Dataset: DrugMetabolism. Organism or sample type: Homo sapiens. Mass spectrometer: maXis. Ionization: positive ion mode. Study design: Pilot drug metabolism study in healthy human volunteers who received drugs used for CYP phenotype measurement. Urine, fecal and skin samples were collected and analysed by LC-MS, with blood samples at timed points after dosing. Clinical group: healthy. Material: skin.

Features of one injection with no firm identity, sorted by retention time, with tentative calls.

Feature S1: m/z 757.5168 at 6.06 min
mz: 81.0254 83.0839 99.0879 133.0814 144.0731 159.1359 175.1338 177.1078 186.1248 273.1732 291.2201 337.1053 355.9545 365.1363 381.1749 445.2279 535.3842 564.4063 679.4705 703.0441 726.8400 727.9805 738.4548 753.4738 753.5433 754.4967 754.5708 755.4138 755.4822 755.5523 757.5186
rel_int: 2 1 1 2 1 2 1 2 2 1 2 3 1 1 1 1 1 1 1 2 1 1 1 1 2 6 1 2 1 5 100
Neutral losses: C6H6 to 679.4705. Fragments with one fitting formula: 83.0839 C6H11+. Formula: undetermined. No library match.

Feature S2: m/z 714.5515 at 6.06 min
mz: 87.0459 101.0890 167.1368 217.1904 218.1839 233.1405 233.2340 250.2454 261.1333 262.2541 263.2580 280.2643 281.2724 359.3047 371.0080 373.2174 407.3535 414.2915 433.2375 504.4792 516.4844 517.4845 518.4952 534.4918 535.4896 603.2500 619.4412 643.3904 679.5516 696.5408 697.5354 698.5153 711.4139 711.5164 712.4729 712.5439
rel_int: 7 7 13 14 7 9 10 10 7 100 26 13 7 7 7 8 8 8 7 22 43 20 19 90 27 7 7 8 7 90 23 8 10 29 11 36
A weak lead: HexCer 34:2;O3, C40H75NO9, [M+H]+.
Fragment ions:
  261.1333: C12H21O6+
  262.2541: C18H32N+
  280.2643: C18H34NO+
  407.3535: C26H47O3+
  433.2375: C21H37O9+
  504.4792: C33H62NO2+
  517.4845: C31H65O5+
  518.4952: C34H64NO2+
  535.4896: C38H63O+
  696.5408: C40H74NO8+
  698.5153: C39H72NO9+

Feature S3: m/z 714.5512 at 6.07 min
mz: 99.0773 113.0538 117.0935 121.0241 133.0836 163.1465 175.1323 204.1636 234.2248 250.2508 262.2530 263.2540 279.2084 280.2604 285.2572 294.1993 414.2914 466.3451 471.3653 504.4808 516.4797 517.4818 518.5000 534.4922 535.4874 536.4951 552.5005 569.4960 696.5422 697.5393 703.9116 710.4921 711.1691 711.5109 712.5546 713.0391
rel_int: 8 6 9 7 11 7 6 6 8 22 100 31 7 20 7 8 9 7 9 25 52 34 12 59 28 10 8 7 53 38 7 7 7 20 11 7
A weak lead: HexCer 34:2;O3, C40H75NO9, [M+H]+.
Fragment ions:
  163.1465: C12H19+
  175.1323: C9H19O3+
  250.2508: C17H32N+
  262.2530: C18H32N+
  279.2084: C21H27+
  280.2604: C18H34NO+
  285.2572: C21H33+
  471.3653: C27H51O6+
  516.4797: C34H62NO2+
  517.4818: C31H65O5+
  535.4874: C38H63O+
  552.5005: C34H66NO4+
  569.4960: C38H65O3+
  696.5422: C40H74NO8+

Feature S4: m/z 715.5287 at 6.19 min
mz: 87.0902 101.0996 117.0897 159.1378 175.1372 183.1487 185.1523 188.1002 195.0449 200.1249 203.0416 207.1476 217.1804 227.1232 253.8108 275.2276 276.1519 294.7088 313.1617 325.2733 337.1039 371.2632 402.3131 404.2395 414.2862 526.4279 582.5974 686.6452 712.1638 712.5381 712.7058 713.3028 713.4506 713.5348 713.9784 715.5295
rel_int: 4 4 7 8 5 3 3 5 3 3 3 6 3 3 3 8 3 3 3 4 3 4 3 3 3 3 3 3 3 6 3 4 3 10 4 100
Fragments with one fitting formula: 87.0902 C4H11N2+. Formula: undetermined. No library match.

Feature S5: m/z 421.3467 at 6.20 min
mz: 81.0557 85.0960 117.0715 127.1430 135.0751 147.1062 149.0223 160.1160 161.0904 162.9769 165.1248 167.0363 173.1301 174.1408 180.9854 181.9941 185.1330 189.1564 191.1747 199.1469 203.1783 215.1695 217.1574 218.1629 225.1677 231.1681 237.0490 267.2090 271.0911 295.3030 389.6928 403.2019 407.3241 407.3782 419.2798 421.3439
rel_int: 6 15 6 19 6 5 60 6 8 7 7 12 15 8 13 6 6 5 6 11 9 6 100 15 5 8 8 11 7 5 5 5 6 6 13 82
Ion formula probably C30H45O+. This scan alone may not settle the call.

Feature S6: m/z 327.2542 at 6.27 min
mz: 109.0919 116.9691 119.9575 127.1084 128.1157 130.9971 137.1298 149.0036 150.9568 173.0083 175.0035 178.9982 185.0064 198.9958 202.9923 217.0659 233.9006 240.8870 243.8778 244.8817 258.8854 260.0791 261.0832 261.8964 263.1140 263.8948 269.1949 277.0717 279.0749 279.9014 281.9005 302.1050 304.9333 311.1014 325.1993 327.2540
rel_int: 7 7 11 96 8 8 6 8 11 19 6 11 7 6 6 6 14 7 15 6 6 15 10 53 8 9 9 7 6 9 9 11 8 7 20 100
Ion formula probably C19H35O4+. This scan alone may not settle the call. Much of the strong signal is not assigned to this ion.

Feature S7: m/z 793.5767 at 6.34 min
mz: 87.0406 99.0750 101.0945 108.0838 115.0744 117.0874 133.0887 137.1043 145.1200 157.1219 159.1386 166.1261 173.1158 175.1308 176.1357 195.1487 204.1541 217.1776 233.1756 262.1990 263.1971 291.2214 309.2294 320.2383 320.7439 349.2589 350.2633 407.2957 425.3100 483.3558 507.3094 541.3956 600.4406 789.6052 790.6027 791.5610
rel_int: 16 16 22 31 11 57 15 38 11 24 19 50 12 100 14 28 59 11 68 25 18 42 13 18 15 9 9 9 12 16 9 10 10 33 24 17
Ion formula probably C44H83NaO8P+. Another ion of the same compound would help confirm this.

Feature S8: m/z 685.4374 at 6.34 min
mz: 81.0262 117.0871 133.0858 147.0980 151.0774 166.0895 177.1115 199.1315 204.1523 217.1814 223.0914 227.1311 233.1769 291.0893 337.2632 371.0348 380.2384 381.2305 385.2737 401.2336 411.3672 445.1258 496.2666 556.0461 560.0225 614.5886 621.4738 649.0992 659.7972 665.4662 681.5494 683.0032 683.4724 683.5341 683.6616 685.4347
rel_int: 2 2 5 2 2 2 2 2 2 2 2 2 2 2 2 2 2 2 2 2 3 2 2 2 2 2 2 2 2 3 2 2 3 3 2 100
The ion is C42H63NaO4P+. Another ion of the same compound would help confirm this.
